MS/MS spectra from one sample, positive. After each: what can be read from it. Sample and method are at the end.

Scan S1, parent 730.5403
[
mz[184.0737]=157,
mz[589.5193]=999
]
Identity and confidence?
Tentative composition C40H77NO8P+. Eluted at 402 s.
Peaks:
- 589.5193 C38H69O4+ loss of C2H8NO4P
- 184.0737 C5H15NO4P+

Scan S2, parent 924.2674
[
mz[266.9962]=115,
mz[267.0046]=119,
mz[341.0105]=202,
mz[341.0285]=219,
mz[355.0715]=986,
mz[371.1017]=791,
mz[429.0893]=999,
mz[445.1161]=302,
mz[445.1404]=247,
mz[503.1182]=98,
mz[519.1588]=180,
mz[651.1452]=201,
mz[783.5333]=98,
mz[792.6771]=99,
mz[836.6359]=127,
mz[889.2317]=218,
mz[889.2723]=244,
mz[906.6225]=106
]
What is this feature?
Reads as siloxane background ion. Eluted at 404 s.

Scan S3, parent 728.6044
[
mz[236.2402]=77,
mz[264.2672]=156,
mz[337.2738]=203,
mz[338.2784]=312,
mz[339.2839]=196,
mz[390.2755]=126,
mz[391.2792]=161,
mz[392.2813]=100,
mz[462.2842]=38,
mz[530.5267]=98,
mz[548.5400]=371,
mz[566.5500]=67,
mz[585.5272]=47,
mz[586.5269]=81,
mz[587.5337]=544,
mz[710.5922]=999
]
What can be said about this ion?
Ion C42H82NO8+, likely [M+H]+ of C42H81NO8; structure open. Eluted at 408 s.
Peaks:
- 710.5922 C42H80NO7+ loss of H2O
- 585.5272 C39H69O3+ loss of C3H13NO5
- 566.5500 C36H72NO3+ loss of C6H10O5
- 548.5400 C36H70NO2+ loss of C6H12O6
- 392.2813 C23H38NO4+
- 390.2755 C24H38O4+•
- 337.2738 C21H37O3+

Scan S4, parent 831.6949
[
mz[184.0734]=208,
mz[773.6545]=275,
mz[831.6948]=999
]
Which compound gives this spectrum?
Tentative composition C47H96N2O7P+. Eluted at 449 s.
Peaks:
- 831.6948 precursor
- 773.6545 C44H90N2O6P+ loss of C3H6O
- 184.0734 C5H15NO4P+

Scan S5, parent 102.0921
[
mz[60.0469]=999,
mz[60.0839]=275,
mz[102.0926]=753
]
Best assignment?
Tentative composition C5H12NO+. Eluted at 456 s.

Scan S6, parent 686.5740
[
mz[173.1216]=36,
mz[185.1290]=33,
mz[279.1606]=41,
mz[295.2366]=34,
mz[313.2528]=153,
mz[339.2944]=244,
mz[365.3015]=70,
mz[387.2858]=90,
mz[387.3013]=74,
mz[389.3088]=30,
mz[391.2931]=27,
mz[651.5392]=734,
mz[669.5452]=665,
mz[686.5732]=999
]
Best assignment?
The ion is C43H76NO5+. A better scan would help confirm this. Eluted at 461 s.

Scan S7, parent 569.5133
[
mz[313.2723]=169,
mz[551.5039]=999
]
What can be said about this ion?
Tentative composition C35H69O5+. Eluted at 474 s.
Peaks:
- 551.5039 C35H67O4+ loss of H2O
- 313.2723 C19H37O3+

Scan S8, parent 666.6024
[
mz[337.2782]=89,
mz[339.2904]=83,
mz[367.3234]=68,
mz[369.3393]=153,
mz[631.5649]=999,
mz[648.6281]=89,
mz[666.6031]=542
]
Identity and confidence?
Ion C41H80NO5+, likely [M+NH4]+ of C41H76O5; structure open. A better scan would help confirm this. Eluted at 513 s.
Peaks:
- 666.6031 precursor
- 631.5649 C41H75O4+ loss of H2O + NH3
- 339.2904 C21H39O3+

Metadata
Run type: pooled QC
Method: reversed-phase LC-MS positive mode QTOF
Dataset: Metabolomics Workbench ST000743 - GNPS - Metabolomics of bariatric weight loss
Repository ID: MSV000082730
